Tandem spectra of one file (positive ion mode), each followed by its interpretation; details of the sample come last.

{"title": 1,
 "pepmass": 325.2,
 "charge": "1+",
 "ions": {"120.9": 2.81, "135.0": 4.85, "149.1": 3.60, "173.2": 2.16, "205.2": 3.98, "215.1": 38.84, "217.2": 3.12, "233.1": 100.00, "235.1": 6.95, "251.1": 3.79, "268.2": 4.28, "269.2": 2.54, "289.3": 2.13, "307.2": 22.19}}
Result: Tentative composition C19H33O4+. The call may need more than this one scan. tR 74.1 min. Collision energy 35.

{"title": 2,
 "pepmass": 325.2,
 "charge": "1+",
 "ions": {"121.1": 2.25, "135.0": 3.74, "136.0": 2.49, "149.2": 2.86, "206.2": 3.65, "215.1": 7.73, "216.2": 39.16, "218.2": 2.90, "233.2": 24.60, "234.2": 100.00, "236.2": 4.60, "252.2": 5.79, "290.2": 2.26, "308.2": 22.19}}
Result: Tentative composition C19H33O4+. The call may need more than this one scan. tR 74.2 min. Collision energy 35.

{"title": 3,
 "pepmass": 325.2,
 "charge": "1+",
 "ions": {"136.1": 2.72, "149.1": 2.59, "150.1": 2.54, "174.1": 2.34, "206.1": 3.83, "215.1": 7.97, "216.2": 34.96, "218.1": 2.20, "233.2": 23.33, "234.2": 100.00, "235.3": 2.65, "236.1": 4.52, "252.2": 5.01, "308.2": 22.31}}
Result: Tentative composition C19H33O4+. The call may need more than this one scan. tR 74.2 min. Collision energy 35.

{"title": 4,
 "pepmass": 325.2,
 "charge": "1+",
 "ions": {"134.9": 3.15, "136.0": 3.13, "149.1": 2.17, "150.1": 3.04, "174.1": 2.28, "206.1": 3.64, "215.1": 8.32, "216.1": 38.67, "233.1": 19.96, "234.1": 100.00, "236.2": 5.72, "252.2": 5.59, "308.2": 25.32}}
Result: Tentative composition C19H33O4+. The call may need more than this one scan. tR 74.3 min. Collision energy 35.

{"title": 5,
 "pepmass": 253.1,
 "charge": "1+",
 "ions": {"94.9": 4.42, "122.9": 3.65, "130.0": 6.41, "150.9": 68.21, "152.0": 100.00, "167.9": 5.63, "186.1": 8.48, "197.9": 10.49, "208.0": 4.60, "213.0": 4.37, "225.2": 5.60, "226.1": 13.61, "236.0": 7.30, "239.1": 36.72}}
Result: Tentative composition C16H13O3+. The call may need more than this one scan. tR 74.4 min. Collision energy 35.

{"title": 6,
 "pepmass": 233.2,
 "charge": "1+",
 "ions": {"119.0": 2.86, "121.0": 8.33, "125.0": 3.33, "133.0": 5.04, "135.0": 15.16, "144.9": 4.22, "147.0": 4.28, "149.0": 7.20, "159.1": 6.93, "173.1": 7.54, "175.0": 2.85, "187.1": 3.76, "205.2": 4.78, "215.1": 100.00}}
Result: Tentative composition C16H25O+. The call may need more than this one scan. tR 74.4 min. Collision energy 35.

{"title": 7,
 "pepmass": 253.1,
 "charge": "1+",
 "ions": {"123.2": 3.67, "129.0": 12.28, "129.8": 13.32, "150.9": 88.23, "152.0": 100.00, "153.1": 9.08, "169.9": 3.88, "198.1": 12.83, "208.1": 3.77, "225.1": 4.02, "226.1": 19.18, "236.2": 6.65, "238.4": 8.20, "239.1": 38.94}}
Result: Tentative composition C16H13O3+. The call may need more than this one scan. tR 74.5 min. Collision energy 35.

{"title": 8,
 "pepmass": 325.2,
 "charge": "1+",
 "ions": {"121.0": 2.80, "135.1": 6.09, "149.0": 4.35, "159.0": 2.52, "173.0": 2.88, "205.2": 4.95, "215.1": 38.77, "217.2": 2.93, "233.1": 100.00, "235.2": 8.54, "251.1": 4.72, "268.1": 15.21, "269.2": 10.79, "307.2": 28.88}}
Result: Tentative composition C19H33O4+. The call may need more than this one scan. tR 74.5 min. Collision energy 35.

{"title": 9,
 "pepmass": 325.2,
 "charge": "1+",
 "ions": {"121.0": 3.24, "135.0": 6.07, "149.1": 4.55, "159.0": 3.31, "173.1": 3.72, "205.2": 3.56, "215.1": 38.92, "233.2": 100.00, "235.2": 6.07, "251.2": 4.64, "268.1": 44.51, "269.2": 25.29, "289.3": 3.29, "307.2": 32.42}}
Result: Tentative composition C19H33O4+. The call may need more than this one scan. tR 74.6 min. Collision energy 35.

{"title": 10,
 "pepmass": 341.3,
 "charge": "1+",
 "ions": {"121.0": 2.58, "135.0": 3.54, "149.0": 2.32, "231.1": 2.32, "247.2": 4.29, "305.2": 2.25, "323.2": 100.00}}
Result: Tentative composition C23H33O2+. The call may need more than this one scan. tR 74.7 min. Collision energy 35.

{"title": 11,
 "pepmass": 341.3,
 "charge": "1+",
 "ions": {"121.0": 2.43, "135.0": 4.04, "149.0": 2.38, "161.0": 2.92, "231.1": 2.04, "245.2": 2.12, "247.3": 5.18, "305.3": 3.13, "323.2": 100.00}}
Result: Tentative composition C23H33O2+. The call may need more than this one scan. tR 74.8 min. Collision energy 35.

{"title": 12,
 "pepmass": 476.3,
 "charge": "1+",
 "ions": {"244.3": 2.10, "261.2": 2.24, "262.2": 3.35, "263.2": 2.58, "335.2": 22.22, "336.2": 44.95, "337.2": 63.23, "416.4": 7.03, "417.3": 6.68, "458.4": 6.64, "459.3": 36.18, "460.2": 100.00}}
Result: Tentative composition C23H43NO7P+. The call may need more than this one scan. tR 74.9 min. Collision energy 35.

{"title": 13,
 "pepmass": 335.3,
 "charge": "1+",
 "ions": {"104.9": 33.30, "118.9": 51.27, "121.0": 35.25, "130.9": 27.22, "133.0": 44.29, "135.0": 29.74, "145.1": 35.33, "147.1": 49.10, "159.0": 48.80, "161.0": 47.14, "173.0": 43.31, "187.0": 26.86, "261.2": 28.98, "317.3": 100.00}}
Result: Tentative composition C21H35O3+. The call may need more than this one scan. tR 75.1 min. Collision energy 35.

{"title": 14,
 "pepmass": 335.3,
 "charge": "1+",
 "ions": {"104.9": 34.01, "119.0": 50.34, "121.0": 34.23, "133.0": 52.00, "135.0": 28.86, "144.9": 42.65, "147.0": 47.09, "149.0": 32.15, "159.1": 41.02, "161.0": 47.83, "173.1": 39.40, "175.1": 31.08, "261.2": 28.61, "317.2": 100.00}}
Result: Tentative composition C21H35O3+. The call may need more than this one scan. tR 75.2 min. Collision energy 35.

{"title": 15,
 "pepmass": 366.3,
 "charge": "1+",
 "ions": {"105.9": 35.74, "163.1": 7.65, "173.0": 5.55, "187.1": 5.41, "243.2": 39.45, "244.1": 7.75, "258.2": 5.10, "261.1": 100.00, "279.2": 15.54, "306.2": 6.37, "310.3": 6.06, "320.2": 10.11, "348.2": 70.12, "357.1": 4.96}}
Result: Tentative composition C21H36NO4+. The call may need more than this one scan. tR 75.6 min. Collision energy 35.

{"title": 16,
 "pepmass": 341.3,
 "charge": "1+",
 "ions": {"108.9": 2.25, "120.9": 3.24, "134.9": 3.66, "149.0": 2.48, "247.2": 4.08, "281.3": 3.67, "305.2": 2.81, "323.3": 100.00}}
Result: Tentative composition C23H33O2+. The call may need more than this one scan. tR 75.6 min. Collision energy 35.

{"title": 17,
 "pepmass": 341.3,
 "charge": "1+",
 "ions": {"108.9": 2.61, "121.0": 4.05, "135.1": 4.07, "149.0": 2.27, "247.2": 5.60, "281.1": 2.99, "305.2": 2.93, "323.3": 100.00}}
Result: Tentative composition C23H33O2+. The call may need more than this one scan. tR 75.7 min. Collision energy 35.

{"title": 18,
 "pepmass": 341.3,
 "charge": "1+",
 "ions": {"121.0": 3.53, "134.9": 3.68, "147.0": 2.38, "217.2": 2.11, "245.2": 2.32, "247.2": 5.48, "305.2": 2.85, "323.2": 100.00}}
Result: Tentative composition C23H33O2+. The call may need more than this one scan. tR 76.6 min. Collision energy 35.

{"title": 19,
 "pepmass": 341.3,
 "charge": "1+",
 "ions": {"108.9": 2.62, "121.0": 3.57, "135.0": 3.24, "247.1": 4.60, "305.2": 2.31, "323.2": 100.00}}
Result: Tentative composition C23H33O2+. The call may need more than this one scan. tR 76.7 min. Collision energy 35.

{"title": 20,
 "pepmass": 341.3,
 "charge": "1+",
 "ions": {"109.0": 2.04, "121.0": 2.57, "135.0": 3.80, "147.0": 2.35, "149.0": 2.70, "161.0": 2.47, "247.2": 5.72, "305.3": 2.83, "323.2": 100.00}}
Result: Tentative composition C23H33O2+. The call may need more than this one scan. tR 77.2 min. Collision energy 35.

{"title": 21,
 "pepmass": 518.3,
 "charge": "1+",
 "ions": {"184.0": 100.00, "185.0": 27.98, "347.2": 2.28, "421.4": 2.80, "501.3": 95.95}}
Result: Tentative composition C26H49NO7P+. The call may need more than this one scan. tR 77.3 min. Collision energy 35.

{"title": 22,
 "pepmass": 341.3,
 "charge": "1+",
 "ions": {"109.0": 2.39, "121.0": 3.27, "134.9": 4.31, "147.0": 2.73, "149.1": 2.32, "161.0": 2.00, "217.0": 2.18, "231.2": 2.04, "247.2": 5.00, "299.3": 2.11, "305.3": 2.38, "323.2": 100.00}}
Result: Tentative composition C23H33O2+. The call may need more than this one scan. tR 77.4 min. Collision energy 35.

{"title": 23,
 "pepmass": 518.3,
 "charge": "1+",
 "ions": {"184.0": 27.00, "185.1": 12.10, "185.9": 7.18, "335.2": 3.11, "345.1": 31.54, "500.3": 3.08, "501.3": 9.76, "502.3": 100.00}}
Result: Tentative composition C26H49NO7P+. The call may need more than this one scan. tR 77.4 min. Collision energy 35.

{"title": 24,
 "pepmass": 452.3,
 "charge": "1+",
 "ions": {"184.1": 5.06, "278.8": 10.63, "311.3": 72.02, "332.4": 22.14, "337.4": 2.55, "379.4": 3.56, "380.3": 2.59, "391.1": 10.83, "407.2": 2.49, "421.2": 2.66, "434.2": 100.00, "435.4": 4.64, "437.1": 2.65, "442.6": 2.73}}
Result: Tentative composition C21H43NO7P+. The call may need more than this one scan. (p = 0.84). tR 77.4 min. Collision energy 35.

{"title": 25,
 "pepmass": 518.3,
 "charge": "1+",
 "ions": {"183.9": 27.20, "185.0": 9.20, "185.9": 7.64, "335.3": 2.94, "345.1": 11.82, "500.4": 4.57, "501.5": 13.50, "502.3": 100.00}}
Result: Tentative composition C26H49NO7P+. The call may need more than this one scan. tR 77.5 min. Collision energy 35.

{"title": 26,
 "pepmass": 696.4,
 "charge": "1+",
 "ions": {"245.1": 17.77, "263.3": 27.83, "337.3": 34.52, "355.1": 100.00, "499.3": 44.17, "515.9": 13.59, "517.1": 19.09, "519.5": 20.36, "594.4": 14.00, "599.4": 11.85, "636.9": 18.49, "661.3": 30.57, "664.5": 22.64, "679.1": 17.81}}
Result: Tentative composition C37H59N3NaO8+. The call may need more than this one scan. (p = 0.54). tR 77.5 min. Collision energy 35.
Chance of each structure for C37H59N3O8 [M+Na]+: Fusaristatin B, C=C1NC(=O)C(C)C(CCC(C)C(=O)C=CC(C)=CCCC(C)CCCCCC)OC(=O)C(CCCC(=O)O)NC(=O)C(C)CNC1=O (22%); none of these (78%)

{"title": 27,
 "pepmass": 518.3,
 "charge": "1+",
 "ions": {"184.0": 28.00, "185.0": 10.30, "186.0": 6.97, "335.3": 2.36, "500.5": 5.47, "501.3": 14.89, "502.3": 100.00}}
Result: Tentative composition C26H49NO7P+. The call may need more than this one scan. tR 77.5 min. Collision energy 35.

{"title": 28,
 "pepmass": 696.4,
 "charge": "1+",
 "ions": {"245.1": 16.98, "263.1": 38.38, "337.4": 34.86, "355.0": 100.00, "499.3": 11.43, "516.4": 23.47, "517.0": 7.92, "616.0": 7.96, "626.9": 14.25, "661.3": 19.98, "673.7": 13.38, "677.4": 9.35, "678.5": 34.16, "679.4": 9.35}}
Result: Tentative composition C37H59N3NaO8+. The call may need more than this one scan. (p = 0.68). tR 77.5 min. Collision energy 35.
Chance of each structure for C37H59N3O8 [M+Na]+: Fusaristatin B, C=C1NC(=O)C(C)C(CCC(C)C(=O)C=CC(C)=CCCC(C)CCCCCC)OC(=O)C(CCCC(=O)O)NC(=O)C(C)CNC1=O (31%); none of these (69%)

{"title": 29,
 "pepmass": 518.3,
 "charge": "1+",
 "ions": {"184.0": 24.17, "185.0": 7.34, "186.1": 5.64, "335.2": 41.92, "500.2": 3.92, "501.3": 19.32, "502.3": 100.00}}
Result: Tentative composition C26H49NO7P+. The call may need more than this one scan. tR 77.9 min. Collision energy 35.

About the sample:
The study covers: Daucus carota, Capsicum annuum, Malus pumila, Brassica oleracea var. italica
Instrument: LTQ-FT (Thermo Fisher Scientific)
Sample metadata: organism: Spinacia oleracea; tissue: shoot; isolate: KDRI2022_SE62_KP013
Dataset: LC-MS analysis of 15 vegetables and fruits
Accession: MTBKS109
